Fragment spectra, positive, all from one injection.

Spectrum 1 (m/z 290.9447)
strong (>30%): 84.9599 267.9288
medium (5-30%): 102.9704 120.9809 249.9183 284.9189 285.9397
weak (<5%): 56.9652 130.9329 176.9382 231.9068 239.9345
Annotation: Likely inorganic or metal-containing ion. RT 16 s.

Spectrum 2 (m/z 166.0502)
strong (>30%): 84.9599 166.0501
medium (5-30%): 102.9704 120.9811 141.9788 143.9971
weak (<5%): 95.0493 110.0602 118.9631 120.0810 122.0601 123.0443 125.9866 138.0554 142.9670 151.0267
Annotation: Likely calcium adduct ion: CaC2H12N3O3+. RT 75 s.

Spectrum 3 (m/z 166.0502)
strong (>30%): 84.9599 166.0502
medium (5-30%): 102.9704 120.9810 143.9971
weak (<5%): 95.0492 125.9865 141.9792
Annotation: Likely calcium adduct ion: CaC2H12N3O3+. RT 120 s.

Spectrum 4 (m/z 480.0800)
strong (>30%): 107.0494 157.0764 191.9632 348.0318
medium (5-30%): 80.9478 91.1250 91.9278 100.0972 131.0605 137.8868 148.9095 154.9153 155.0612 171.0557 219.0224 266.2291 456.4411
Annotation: Low-mass fragments fit 157.0764 C10H9N2+, 131.0605 C8H7N2+. RT 135 s.

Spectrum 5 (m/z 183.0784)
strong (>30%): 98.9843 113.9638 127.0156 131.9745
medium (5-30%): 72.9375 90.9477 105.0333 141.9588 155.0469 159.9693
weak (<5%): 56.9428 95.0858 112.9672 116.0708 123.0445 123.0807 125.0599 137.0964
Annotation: Ion formula probably C11H12NaO+. This ion alone may not settle the call. Some main peaks are unassigned, so the spectrum may be mixed. RT 139 s.

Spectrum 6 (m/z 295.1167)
strong (>30%): 133.0650 [C9H9O+]
medium (5-30%): 90.9766 97.0287 [C5H5O2+] 134.0684 151.0759 [C9H11O2+] 158.9639
weak (<5%): 57.0705 69.0337 80.9480 85.0286 87.0440 99.0443 105.0703 107.0855 123.1170 127.0392 143.0948 295.1168 [C15H19O6+ precursor]
Annotation: Composition C15H19O6+; not identified further. This scan alone may not settle the call. RT 217 s.

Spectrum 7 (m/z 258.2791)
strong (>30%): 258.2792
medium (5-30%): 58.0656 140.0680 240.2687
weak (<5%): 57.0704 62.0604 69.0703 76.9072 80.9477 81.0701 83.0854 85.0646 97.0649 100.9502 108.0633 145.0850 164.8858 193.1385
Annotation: Ion formula probably C16H36NO+. RT 224 s.

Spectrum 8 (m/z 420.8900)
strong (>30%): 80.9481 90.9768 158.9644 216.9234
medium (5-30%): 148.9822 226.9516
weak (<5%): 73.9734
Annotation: Likely inorganic or metal-containing ion. RT 250 s.

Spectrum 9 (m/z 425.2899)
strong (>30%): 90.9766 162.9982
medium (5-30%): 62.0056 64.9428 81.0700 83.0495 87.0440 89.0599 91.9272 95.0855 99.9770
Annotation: Ion formula probably C24H41O6+. This spectrum alone may not be enough to confirm it. RT 303 s.

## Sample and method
MS platform: Q Exactive
Run type: blank
Method: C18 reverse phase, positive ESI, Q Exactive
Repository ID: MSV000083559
